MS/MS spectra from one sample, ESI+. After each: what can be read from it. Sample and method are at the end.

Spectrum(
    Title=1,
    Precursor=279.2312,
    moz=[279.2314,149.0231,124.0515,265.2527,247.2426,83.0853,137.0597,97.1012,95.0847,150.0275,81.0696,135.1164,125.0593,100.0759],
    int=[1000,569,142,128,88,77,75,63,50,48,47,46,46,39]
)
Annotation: Likely formula C18H30O2 ([M+H]+, ion C18H31O2+). Retention time: 885 s.

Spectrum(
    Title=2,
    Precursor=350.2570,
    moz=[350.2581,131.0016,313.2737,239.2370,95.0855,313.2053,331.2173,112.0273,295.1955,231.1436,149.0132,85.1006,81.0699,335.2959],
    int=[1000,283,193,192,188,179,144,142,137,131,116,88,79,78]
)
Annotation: Fragments with one fitting formula: 95.0855 C7H11+, 85.1006 C6H13+, 81.0699 C6H9+. Retention time: 886 s.

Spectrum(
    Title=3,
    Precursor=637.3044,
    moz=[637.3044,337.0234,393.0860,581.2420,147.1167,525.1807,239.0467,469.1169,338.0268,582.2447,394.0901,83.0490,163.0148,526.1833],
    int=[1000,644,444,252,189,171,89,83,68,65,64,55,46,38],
    annotation=["precursor","C11H15O8P2+","C15H23O8P2+","C29H43O8P2+ (C4H8 lost)","C11H15+","C25H35O8P2+","C11H12O4P+","C21H27O8P2+","","","","C5H7O+","C5H8O4P+",""]
)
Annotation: Tentative composition C33H51O8P2+. Retention time: 938 s.
Structure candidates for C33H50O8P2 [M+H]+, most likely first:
  47% CC(C)(C)c1ccc(OP2(=O)OCC3(CO2)COP(=O)(Oc2ccc(C(C)(C)C)cc2C(C)(C)C)OC3)c(C(C)(C)C)c1
  53% not listed

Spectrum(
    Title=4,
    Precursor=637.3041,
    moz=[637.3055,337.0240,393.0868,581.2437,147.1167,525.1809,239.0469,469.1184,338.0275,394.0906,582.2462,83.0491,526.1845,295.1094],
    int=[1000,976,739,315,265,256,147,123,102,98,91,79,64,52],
    annotation=["precursor","","C15H23O8P2+","C29H43O8P2+ (C4H8 lost)","C11H15+","C25H35O8P2+","C11H12O4P+","C21H27O8P2+","","","","C5H7O+","","C15H20O4P+"]
)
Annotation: Tentative composition C33H51O8P2+. Retention time: 940 s.
Structure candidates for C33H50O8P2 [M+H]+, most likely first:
  47% CC(C)(C)c1ccc(OP2(=O)OCC3(CO2)COP(=O)(Oc2ccc(C(C)(C)C)cc2C(C)(C)C)OC3)c(C(C)(C)C)c1
  53% not listed

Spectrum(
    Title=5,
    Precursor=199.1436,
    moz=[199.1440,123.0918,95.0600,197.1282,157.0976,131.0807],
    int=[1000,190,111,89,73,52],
    annotation=["precursor","C7H11N2+ (C3H8O2 lost)","C5H7N2+","","C7H13N2O2+ (C3H6 lost)","C5H11N2O2+ (C5H8 lost)"]
)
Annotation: Likely formula C10H18N2O2 ([M+H]+, ion C10H19N2O2+). Retention time: 945 s.

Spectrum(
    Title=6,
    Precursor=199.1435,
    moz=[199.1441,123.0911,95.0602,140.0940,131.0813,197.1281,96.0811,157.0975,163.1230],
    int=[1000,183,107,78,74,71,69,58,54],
    annotation=["precursor","C7H11N2+ (C3H8O2 lost)","C5H7N2+","","C5H11N2O2+ (C5H8 lost)","","C6H10N+","C7H13N2O2+ (C3H6 lost)","C10H15N2+ (2 H2O lost)"]
)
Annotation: Likely formula C10H18N2O2 ([M+H]+, ion C10H19N2O2+). Retention time: 959 s.
Structure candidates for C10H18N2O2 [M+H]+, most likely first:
  7% Cc1c(C(C)C)n(O)c(C(C)C)[n+]1[O-]
  4% CC1CC(=NO)C(C(C)C)CC1=NO
  89% not listed

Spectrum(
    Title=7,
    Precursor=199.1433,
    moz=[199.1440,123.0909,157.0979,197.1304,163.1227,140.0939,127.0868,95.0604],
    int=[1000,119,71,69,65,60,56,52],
    annotation=["precursor","C7H11N2+ (C3H8O2 lost)","C7H13N2O2+ (C3H6 lost)","","C10H15N2+ (2 H2O lost)","","C6H11N2O+ (C4H8O lost)","C5H7N2+"]
)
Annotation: Likely formula C10H18N2O2 ([M+H]+, ion C10H19N2O2+). Retention time: 973 s.
Structure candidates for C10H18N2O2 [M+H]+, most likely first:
  7% Cc1c(C(C)C)n(O)c(C(C)C)[n+]1[O-]
  4% CC1CC(=NO)C(C(C)C)CC1=NO
  89% not listed

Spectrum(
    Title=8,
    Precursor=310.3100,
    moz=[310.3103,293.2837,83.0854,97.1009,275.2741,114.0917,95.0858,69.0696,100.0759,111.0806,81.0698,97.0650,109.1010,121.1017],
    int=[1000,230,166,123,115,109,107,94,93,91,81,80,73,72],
    annotation=["precursor","C20H37O+ (NH3 lost)","C6H11+","C7H13+","C20H35+ (H2O + NH3 lost)","C6H12NO+","C7H11+","C5H9+","C5H10NO+","C7H11O+","C6H9+","C6H9O+","C8H13+","C9H13+"]
)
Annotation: Likely formula C20H39NO ([M+H]+, ion C20H40NO+). Retention time: 978 s.

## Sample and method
Sample origin: Burkholderia cenocepacia
Mass spectrometer: impact II
Genotype: hmgA mutant (pyomelanin-producing)
Method: positive mode, impact II
Strain: K56-2
Extract: C18 SPE
Medium: M9 minimal medium
Study: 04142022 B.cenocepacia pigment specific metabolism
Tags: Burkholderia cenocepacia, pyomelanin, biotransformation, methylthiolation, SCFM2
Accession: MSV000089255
